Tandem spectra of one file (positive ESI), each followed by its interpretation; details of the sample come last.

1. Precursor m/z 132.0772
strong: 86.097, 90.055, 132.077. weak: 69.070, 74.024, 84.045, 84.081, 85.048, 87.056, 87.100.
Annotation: Ion formula C4H10N3O2+; adduct and structure open. Some main peaks are unassigned, so the spectrum may be mixed. Retention time: 1.0 min.

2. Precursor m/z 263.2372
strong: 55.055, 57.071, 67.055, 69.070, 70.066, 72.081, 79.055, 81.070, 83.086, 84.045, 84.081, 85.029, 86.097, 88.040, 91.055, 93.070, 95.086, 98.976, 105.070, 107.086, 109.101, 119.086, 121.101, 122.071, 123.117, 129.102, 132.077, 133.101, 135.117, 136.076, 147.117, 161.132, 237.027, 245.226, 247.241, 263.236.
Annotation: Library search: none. No confident formula. Mass differences fit H2O to 245.226. By mass alone: 161.132 C12H17+, 147.117 C11H15+, 135.117 C10H15+, 133.101 C10H13+, 123.117 C9H15+, 121.101 C9H13+, 119.086 C9H11+, 109.101 C8H13+, 107.086 C8H11+, 105.070 C8H9+, 95.086 C7H11+, 93.070 C7H9+, 91.055 C7H7+, 83.086 C6H11+, 81.070 C6H9+, 79.055 C6H7+, 69.070 C5H9+, 67.055 C5H7+, 57.071 C4H9+, 55.055 C4H7+. Retention time: 0.9 min.

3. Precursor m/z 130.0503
strong: 84.045 [C4H6NO+ (loss of CH2O2)], 84.081, 86.097, 90.055, 130.050 [C5H8NO3+ (precursor)]. weak: 55.055, 56.050 [C3H6N+ (loss of C2H2O3)], 57.045, 69.070, 82.066, 83.061, 85.048, 86.060, 112.112, 128.071.
Annotation: Likely Pyroglutamic acid, O=C1CCC(C(=O)O)N1 or a close isomer (C5H7NO3, [M+H]+). Class: Carboxylic acids and derivatives. Estimated probability 0.76. Retention time: 1.0 min.
Ranked candidates for C5H7NO3 [M+H]+: 0.38 Pyroglutamic acid, O=C1CCC(C(=O)O)N1 | 0.03 4-hydroxy-2,3-dihydro-1H-pyrrole-2-carboxylic acid, O=C(O)C1CC(O)=CN1 | 0.59 not listed

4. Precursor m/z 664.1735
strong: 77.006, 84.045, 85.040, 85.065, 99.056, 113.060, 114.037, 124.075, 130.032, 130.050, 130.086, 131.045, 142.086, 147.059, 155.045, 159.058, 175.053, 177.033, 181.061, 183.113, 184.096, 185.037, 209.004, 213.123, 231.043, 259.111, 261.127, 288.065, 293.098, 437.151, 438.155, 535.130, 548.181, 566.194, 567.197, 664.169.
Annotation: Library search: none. No confident formula. Mass differences fit C5H7NO3 to 535.130. By mass alone: 155.045 C6H7N2O3+, 130.050 C5H8NO3+, 99.056 C4H7N2O+, 85.065 C5H9O+, 85.040 C3H5N2O+, 84.045 C4H6NO+. Retention time: 1.0 min.

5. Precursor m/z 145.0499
strong: 60.081, 71.050 [C4H7O+ (loss of C2H2O3)], 72.081, 87.044 [C4H7O2+ (loss of C2H2O2)], 99.044 [C5H7O2+ (loss of CH2O2)]. weak: 53.039, 58.066, 62.930, 81.034, 84.045, 84.081, 84.960, 98.060, 98.097, 100.076, 100.112, 112.112, 118.065, 121.966, 122.019, 123.964, 127.039 [C6H7O3+ (loss of H2O)], 145.050 [C6H9O4+ (precursor)].
Annotation: Ion formula probably C6H9O4+. Estimated probability 0.75. Retention time: 1.0 min.

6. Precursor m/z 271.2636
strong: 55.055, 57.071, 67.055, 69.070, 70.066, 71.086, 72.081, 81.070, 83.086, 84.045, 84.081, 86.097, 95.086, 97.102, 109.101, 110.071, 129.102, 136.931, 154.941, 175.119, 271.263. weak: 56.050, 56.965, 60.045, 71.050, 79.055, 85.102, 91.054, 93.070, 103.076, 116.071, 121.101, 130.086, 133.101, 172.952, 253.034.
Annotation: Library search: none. No confident formula. By mass alone: 103.076 C5H11O2+, 97.102 C7H13+, 85.102 C6H13+, 83.086 C6H11+, 71.086 C5H11+, 71.050 C4H7O+, 70.066 C4H8N+, 69.070 C5H9+, 67.055 C5H7+, 60.045 C2H6NO+, 57.071 C4H9+, 56.050 C3H6N+, 55.055 C4H7+. Retention time: 1.0 min.

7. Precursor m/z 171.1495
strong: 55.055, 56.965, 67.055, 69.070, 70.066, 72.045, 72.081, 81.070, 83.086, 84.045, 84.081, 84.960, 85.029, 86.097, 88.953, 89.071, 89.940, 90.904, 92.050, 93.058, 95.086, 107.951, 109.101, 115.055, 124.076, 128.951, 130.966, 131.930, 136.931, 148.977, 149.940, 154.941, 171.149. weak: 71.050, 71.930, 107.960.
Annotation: Ion formula probably C9H19N2O+. Retention time: 0.9 min.

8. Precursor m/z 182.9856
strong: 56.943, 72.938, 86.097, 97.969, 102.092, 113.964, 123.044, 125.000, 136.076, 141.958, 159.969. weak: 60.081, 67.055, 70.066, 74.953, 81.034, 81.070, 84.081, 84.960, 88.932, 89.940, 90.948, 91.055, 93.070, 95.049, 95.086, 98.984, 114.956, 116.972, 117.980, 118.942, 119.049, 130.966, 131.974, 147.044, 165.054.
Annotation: Probably not a sample metabolite as such: iron adduct ion, FeC5H7N2O2+. Estimated probability 0.93. Retention time: 0.9 min.

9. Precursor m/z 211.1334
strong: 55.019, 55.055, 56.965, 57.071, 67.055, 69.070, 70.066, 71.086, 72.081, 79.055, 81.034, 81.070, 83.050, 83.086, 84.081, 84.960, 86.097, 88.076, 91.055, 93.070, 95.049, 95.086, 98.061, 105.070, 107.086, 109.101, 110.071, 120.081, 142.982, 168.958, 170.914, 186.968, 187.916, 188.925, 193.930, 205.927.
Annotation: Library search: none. No confident formula. By mass alone: 109.101 C8H13+, 107.086 C8H11+, 105.070 C8H9+, 95.086 C7H11+, 95.049 C6H7O+, 93.070 C7H9+, 91.055 C7H7+, 88.076 C4H10NO+, 86.097 C5H12N+, 83.086 C6H11+, 83.050 C5H7O+, 81.070 C6H9+, 81.034 C5H5O+, 79.055 C6H7+, 72.081 C4H10N+, 71.086 C5H11+, 69.070 C5H9+, 67.055 C5H7+, 57.071 C4H9+, 55.055 C4H7+, 55.019 C3H3O+. Retention time: 1.0 min.

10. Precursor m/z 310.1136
strong: 55.055 [C4H7+], 57.071 [C4H9+], 60.045 [C2H6NO+], 67.055 [C5H7+], 69.070 [C5H9+], 70.066 [C4H8N+], 72.081 [C4H10N+], 81.070 [C6H9+], 83.086 [C6H11+], 84.045 [C4H6NO+], 84.081 [C5H10N+], 86.097 [C5H12N+], 91.055 [C7H7+], 95.086 [C7H11+], 98.060 [C5H8NO+], 109.101 [C8H13+], 110.072, 116.071 [C5H10NO2+], 120.081 [C8H10N+], 121.028 [C7H5O2+], 129.102, 130.050 [C5H8NO3+], 136.075 [C8H10NO+], 154.942, 180.088 [C6H14NO5+], 213.123, 274.091. weak: 56.050 [C3H6N+], 71.086 [C5H11+], 79.055 [C6H7+], 85.029 [C4H5O2+], 102.055 [C4H8NO2+], 107.086 [C8H11+], 136.062, 167.034 [C8H7O4+], 308.260.
Annotation: Tentatively N-acetylneuraminate, CC(=O)NC1C(O)CC(O)(C(=O)O)OC1C(O)C(O)CO (C11H19NO9, [M+H]+). Estimated probability 0.66. Retention time: 0.9 min.
Ranked candidates for C11H19NO9 [M+H]+: 0.66 N-acetylneuraminate, CC(=O)NC1C(O)CC(O)(C(=O)O)OC1C(O)C(O)CO | 0.09 Aceneuramic acid, CC(=O)NC(C(O)CC(=O)C(=O)O)C(O)C(O)C(O)CO | 0.25 not listed

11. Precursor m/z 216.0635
strong: 55.055 [C4H7+], 56.050 [C3H6N+], 56.966, 57.034 [C3H5O+], 57.070 [C4H9+], 61.011, 62.061 [C2H8NO+], 67.055 [C5H7+], 69.070 [C5H9+], 70.066 [C4H8N+], 72.081 [C4H10N+], 79.055, 81.070, 84.045 [C4H6NO+], 84.081 [C5H10N+], 84.960, 85.029 [C4H5O2+], 86.060 [C4H8NO+], 86.097 [C5H12N+], 91.055, 93.070, 95.086, 98.984 [H4O4P+], 105.070, 112.112, 116.071 [C5H10NO2+ (loss of H5O4P)], 117.070, 119.086, 129.102, 133.101, 136.931, 154.941, 172.133, 188.924, 194.943, 214.119.
Annotation: Tentatively glycerol-3-phosphoethanolamine, NCCOP(=O)(O)OCC(O)CO (C5H14NO6P, [M+H]+). This spectrum alone may not be enough to confirm it. Estimated probability 0.57. Retention time: 1.0 min.
Ranked candidates for C5H14NO6P [M+H]+: 0.57 glycerol-3-phosphoethanolamine, NCCOP(=O)(O)OCC(O)CO | 0.43 not listed

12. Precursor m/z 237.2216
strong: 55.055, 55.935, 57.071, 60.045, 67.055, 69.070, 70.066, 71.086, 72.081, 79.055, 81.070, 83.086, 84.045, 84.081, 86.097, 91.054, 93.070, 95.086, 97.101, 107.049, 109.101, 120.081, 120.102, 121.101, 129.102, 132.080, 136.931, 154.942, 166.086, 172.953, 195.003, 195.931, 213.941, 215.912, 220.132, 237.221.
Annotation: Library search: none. No confident formula. By mass alone: 121.101 C9H13+, 109.101 C8H13+, 97.101 C7H13+, 95.086 C7H11+, 93.070 C7H9+, 83.086 C6H11+, 81.070 C6H9+, 79.055 C6H7+, 71.086 C5H11+, 69.070 C5H9+, 67.055 C5H7+, 57.071 C4H9+, 55.055 C4H7+. Retention time: 0.9 min.

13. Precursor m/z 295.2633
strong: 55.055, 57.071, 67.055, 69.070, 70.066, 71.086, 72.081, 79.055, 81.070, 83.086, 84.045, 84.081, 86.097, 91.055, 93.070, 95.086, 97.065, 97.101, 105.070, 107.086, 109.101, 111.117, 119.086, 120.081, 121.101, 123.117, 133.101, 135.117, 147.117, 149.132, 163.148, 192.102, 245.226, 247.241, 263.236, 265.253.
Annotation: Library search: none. No confident formula. Mass differences fit CH2O to 265.253. By mass alone: 163.148 C12H19+, 149.132 C11H17+, 135.117 C10H15+, 123.117 C9H15+, 121.101 C9H13+, 111.117 C8H15+, 109.101 C8H13+, 107.086 C8H11+, 97.101 C7H13+, 97.065 C6H9O+, 95.086 C7H11+, 93.070 C7H9+, 91.055 C7H7+, 86.097 C5H12N+, 84.081 C5H10N+, 84.045 C4H6NO+, 83.086 C6H11+, 81.070 C6H9+, 79.055 C6H7+, 72.081 C4H10N+, 71.086 C5H11+, 70.066 C4H8N+, 69.070 C5H9+, 67.055 C5H7+, 57.071 C4H9+, 55.055 C4H7+. Retention time: 0.9 min.

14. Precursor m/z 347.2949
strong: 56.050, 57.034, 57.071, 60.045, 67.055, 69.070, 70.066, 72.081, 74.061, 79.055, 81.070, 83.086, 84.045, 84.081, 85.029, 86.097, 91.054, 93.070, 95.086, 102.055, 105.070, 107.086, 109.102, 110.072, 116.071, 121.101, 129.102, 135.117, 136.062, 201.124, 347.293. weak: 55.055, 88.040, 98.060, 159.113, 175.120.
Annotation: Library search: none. No confident formula. By mass alone: 135.117 C10H15+, 121.101 C9H13+, 116.071 C5H10NO2+, 109.102 C8H13+, 107.086 C8H11+, 105.070 C8H9+, 102.055 C4H8NO2+, 98.060 C5H8NO+, 95.086 C7H11+, 93.070 C7H9+, 91.054 C7H7+, 88.040 C3H6NO2+, 86.097 C5H12N+, 85.029 C4H5O2+, 84.081 C5H10N+, 84.045 C4H6NO+, 83.086 C6H11+, 81.070 C6H9+, 79.055 C6H7+, 74.061 C3H8NO+, 72.081 C4H10N+, 70.066 C4H8N+, 69.070 C5H9+, 67.055 C5H7+, 60.045 C2H6NO+, 57.071 C4H9+, 57.034 C3H5O+, 56.050 C3H6N+, 55.055 C4H7+. Retention time: 1.0 min.

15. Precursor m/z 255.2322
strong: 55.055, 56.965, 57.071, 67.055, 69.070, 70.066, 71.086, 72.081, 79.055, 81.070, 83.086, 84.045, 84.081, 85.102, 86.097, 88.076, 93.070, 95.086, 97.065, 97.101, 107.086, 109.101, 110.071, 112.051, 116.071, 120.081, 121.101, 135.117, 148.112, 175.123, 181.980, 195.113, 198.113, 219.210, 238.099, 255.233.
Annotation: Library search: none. No confident formula. By mass alone: 109.101 C8H13+, 97.101 C7H13+, 97.065 C6H9O+, 95.086 C7H11+, 85.102 C6H13+, 83.086 C6H11+, 81.070 C6H9+, 71.086 C5H11+, 69.070 C5H9+, 67.055 C5H7+, 57.071 C4H9+, 55.055 C4H7+. Retention time: 0.9 min.

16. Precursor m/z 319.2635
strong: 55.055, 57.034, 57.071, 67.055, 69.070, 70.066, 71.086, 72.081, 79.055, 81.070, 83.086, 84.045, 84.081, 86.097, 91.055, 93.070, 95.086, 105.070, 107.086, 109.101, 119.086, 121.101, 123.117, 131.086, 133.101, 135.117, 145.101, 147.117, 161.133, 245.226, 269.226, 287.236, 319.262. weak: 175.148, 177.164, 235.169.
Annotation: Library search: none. No confident formula. By mass alone: 161.133 C12H17+, 147.117 C11H15+, 145.101 C11H13+, 135.117 C10H15+, 133.101 C10H13+, 131.086 C10H11+, 123.117 C9H15+, 121.101 C9H13+, 119.086 C9H11+, 109.101 C8H13+, 107.086 C8H11+, 105.070 C8H9+, 95.086 C7H11+, 93.070 C7H9+, 91.055 C7H7+, 86.097 C5H12N+, 84.081 C5H10N+, 84.045 C4H6NO+, 83.086 C6H11+, 81.070 C6H9+, 79.055 C6H7+, 72.081 C4H10N+, 71.086 C5H11+, 70.066 C4H8N+, 69.070 C5H9+, 67.055 C5H7+, 57.071 C4H9+, 57.034 C3H5O+, 55.055 C4H7+. Retention time: 1.0 min.

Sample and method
Organism or sample type: Mus musculus
Mass spectrometer: Q Exactive Plus
Treatment: carnitine
Time: 10 days of treatment
Intestine segment position: C
Health: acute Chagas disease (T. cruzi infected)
Material: large intestine tissue
Dataset: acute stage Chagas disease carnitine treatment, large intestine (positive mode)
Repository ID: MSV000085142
